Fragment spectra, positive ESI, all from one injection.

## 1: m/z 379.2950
67.052; 7% | 67.056; 15% | 81.066; 6% | 81.072; 18% | 91.056; 6% | 109.067; 6% | 129.072; 6% | 147.083; 13% | 163.078; 7% | 175.076; 7% <C11H11O2+> | 245.190; 6% <C17H25O+> | 344.258; 21% <C22H34NO2+ loss of H2O + NH3> | 361.285; 100% <C22H37N2O2+ loss of H2O> | 379.295; 50% <C22H39N2O3+ precursor>
Ion formula probably C22H39N2O3+. A better scan would help confirm this. RT = 2.6 min

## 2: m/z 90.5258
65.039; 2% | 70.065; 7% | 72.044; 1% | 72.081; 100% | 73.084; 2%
Unknown. RT = 2.5 min

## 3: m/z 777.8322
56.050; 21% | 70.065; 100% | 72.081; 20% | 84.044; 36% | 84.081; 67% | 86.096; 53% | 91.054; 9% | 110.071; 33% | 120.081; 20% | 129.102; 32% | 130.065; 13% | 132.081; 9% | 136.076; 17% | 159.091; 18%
Low-mass fragments fit 159.091 C10H11N2+, 136.076 C8H10NO+, 132.081 C9H10N+, 130.065 C9H8N+, 129.102 C6H13N2O+, 120.081 C8H10N+, 110.071 C5H8N3+, 91.054 C7H7+, 86.096 C5H12N+, 84.081 C5H10N+, 84.044 C4H6NO+, 72.081 C4H10N+, 70.065 C4H8N+, 56.050 C3H6N+. Possible markers: 159.091 (tryptophan immonium), 136.076 (tyrosine immonium), 120.081 (phenylalanine immonium). RT = 2.5 min

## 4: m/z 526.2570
70.065; 5% <C4H8N+> | 76.022; 22% <C2H6NS+> | 84.044; 5% <C4H6NO+> | 88.039; 11% <C3H6NO2+> | 98.984; 6% | 116.016; 5% <C4H6NOS+> | 162.022; 12% <C5H8NO3S+> | 179.049; 18% | 184.073; 6% | 203.143; 19% <C14H19O+> | 219.174; 100% <C15H23O+> | 233.059; 6% | 308.091; 42% <C10H18N3O6S+> | 341.305; 19%
C25H40N3O7S+; most likely C25H39N3O7S as [M+H]+. No structure assigned. RT = 2.6 min.
Chance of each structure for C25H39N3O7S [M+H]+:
  0.30 CC(C)(C)c1cc(CSCC(NC(=O)CCC(N)C(=O)O)C(=O)NCC(=O)O)cc(C(C)(C)C)c1O
  0.70 something else

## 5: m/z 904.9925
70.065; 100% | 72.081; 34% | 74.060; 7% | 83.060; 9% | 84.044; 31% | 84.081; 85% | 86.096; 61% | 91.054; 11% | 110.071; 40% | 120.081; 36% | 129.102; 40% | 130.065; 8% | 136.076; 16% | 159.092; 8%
Low-mass fragments fit 159.092 C10H11N2+, 136.076 C8H10NO+, 130.065 C9H8N+, 129.102 C6H13N2O+, 120.081 C8H10N+, 110.071 C5H8N3+, 91.054 C7H7+, 86.096 C5H12N+, 84.081 C5H10N+, 84.044 C4H6NO+, 83.060 C4H7N2+, 74.060 C3H8NO+, 72.081 C4H10N+, 70.065 C4H8N+. Possible markers: 136.076 (tyrosine immonium), 120.081 (phenylalanine immonium), 110.071 (histidine immonium). RT = 2.5 min

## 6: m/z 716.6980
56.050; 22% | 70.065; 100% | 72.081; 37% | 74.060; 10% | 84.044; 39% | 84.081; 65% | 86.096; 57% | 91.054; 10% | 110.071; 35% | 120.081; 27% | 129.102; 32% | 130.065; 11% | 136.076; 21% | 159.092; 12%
Low-mass fragments fit 159.092 C10H11N2+, 136.076 C8H10NO+, 130.065 C9H8N+, 129.102 C6H13N2O+, 120.081 C8H10N+, 110.071 C5H8N3+, 91.054 C7H7+, 86.096 C5H12N+, 84.081 C5H10N+, 84.044 C4H6NO+, 74.060 C3H8NO+, 72.081 C4H10N+, 70.065 C4H8N+, 56.050 C3H6N+. Possible markers: 136.076 (tyrosine immonium), 120.081 (phenylalanine immonium), 110.071 (histidine immonium). RT = 2.5 min

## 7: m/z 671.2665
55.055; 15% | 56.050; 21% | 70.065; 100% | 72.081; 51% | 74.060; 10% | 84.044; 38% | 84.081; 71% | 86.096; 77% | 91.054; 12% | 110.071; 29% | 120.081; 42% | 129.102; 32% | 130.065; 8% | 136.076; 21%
Low-mass fragments fit 136.076 C8H10NO+, 130.065 C9H8N+, 129.102 C6H13N2O+, 120.081 C8H10N+, 110.071 C5H8N3+, 91.054 C7H7+, 86.096 C5H12N+, 84.081 C5H10N+, 84.044 C4H6NO+, 74.060 C3H8NO+, 72.081 C4H10N+, 70.065 C4H8N+, 56.050 C3H6N+, 55.055 C4H7+. Possible markers: 136.076 (tyrosine immonium), 120.081 (phenylalanine immonium), 110.071 (histidine immonium). Tentative formulas, best first: C31H39N6O11+, score 0.17; C30H43N2O15+, score 0.11. RT = 2.5 min

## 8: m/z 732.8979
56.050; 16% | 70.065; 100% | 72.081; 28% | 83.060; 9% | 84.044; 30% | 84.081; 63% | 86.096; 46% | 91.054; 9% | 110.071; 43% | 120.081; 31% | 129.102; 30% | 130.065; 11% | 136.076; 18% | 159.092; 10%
Low-mass fragments fit 159.092 C10H11N2+, 136.076 C8H10NO+, 130.065 C9H8N+, 129.102 C6H13N2O+, 120.081 C8H10N+, 110.071 C5H8N3+, 91.054 C7H7+, 86.096 C5H12N+, 84.081 C5H10N+, 84.044 C4H6NO+, 83.060 C4H7N2+, 72.081 C4H10N+, 70.065 C4H8N+, 56.050 C3H6N+. Possible markers: 136.076 (tyrosine immonium), 120.081 (phenylalanine immonium), 110.071 (histidine immonium). RT = 2.5 min

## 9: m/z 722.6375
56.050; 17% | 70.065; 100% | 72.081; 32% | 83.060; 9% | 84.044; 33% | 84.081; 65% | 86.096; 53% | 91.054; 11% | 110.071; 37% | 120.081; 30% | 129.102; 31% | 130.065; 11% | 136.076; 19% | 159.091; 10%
Low-mass fragments fit 159.091 C10H11N2+, 136.076 C8H10NO+, 130.065 C9H8N+, 129.102 C6H13N2O+, 120.081 C8H10N+, 110.071 C5H8N3+, 91.054 C7H7+, 86.096 C5H12N+, 84.081 C5H10N+, 84.044 C4H6NO+, 83.060 C4H7N2+, 72.081 C4H10N+, 70.065 C4H8N+, 56.050 C3H6N+. Possible markers: 136.076 (tyrosine immonium), 120.081 (phenylalanine immonium), 110.071 (histidine immonium). RT = 2.5 min

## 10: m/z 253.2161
55.055; 33% <C4H7+> | 57.070; 25% <C4H9+> | 67.054; 33% <C5H7+> | 69.070; 32% <C5H9+> | 79.054; 21% <C6H7+> | 81.070; 48% <C6H9+> | 91.054; 24% <C7H7+> | 95.086; 56% <C7H11+> | 109.101; 27% <C8H13+> | 164.017; 24% | 174.128; 82% | 175.131; 24% | 177.012; 100% | 235.170; 22%
Composition C16H29O2+; not identified further. RT = 2.7 min

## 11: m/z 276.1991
55.055; 39% <C4H7+> | 61.011; 28% <C2H5S+> | 67.054; 18% <C5H7+> | 69.070; 22% <C5H9+> | 81.070; 20% <C6H9+> | 83.085; 20% <C6H11+> | 93.070; 18% <C7H9+> | 95.085; 17% <C7H11+> | 97.065; 16% <C6H9O+> | 97.102; 26% <C7H13+> | 163.148; 35% <C12H19+> | 181.159; 27% <C12H21O+ loss of C2H9NOS> | 259.173; 100% <C14H27O2S+ loss of NH3> | 276.202; 32% <C14H30NO2S+ precursor>
Ion formula probably C14H30NO2S+. RT = 2.7 min.
Chance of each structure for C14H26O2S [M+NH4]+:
  0.16 CCCCCCCCCC1CC(=O)OCCS1 (in silico)
  0.84 something else

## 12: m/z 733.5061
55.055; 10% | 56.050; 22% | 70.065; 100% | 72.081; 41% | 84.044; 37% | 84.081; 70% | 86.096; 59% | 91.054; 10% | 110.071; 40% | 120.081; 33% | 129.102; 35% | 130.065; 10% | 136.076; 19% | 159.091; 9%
Low-mass fragments fit 159.091 C10H11N2+, 136.076 C8H10NO+, 130.065 C9H8N+, 129.102 C6H13N2O+, 120.081 C8H10N+, 110.071 C5H8N3+, 91.054 C7H7+, 86.096 C5H12N+, 84.081 C5H10N+, 84.044 C4H6NO+, 72.081 C4H10N+, 70.065 C4H8N+, 56.050 C3H6N+, 55.055 C4H7+. Possible markers: 136.076 (tyrosine immonium), 120.081 (phenylalanine immonium), 110.071 (histidine immonium). Tentative formulas, best first: C35H69N6O10+, score 0.08. RT = 2.6 min

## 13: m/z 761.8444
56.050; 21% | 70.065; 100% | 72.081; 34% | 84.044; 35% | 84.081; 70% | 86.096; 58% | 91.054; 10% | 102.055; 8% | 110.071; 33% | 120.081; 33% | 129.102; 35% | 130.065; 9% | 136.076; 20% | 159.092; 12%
Low-mass fragments fit 159.092 C10H11N2+, 136.076 C8H10NO+, 130.065 C9H8N+, 129.102 C6H13N2O+, 120.081 C8H10N+, 110.071 C5H8N3+, 102.055 C4H8NO2+, 91.054 C7H7+, 86.096 C5H12N+, 84.081 C5H10N+, 84.044 C4H6NO+, 72.081 C4H10N+, 70.065 C4H8N+, 56.050 C3H6N+. Possible markers: 136.076 (tyrosine immonium), 120.081 (phenylalanine immonium), 110.071 (histidine immonium). RT = 2.5 min

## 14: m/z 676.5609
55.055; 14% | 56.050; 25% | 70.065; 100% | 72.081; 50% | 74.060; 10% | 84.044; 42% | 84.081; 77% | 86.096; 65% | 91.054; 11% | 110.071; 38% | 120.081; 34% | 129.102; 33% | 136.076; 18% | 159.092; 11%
Low-mass fragments fit 159.092 C10H11N2+, 136.076 C8H10NO+, 129.102 C6H13N2O+, 120.081 C8H10N+, 110.071 C5H8N3+, 91.054 C7H7+, 86.096 C5H12N+, 84.081 C5H10N+, 84.044 C4H6NO+, 74.060 C3H8NO+, 72.081 C4H10N+, 70.065 C4H8N+, 56.050 C3H6N+, 55.055 C4H7+. Possible markers: 136.076 (tyrosine immonium), 120.081 (phenylalanine immonium), 110.071 (histidine immonium). Tentative formulas, best first: C40H74N3O5+, score 0.18. RT = 2.5 min

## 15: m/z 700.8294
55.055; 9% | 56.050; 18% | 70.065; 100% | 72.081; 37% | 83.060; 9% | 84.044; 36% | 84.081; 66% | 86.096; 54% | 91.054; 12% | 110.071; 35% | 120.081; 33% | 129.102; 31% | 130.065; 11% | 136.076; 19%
Low-mass fragments fit 136.076 C8H10NO+, 130.065 C9H8N+, 129.102 C6H13N2O+, 120.081 C8H10N+, 110.071 C5H8N3+, 91.054 C7H7+, 86.096 C5H12N+, 84.081 C5H10N+, 84.044 C4H6NO+, 83.060 C4H7N2+, 72.081 C4H10N+, 70.065 C4H8N+, 56.050 C3H6N+, 55.055 C4H7+. Possible markers: 136.076 (tyrosine immonium), 120.081 (phenylalanine immonium), 110.071 (histidine immonium). RT = 2.5 min

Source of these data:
Species: Mus musculus
Instrument: Q Exactive
Preparation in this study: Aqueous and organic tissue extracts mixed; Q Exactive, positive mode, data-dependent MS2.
Material: oesophagus tissue
Method: Q Exactive, positive mode, ddMS2
Extract: aqueous and organic extracts mixed
Data set: Mice GIMap Oesophagus Positive
Accession: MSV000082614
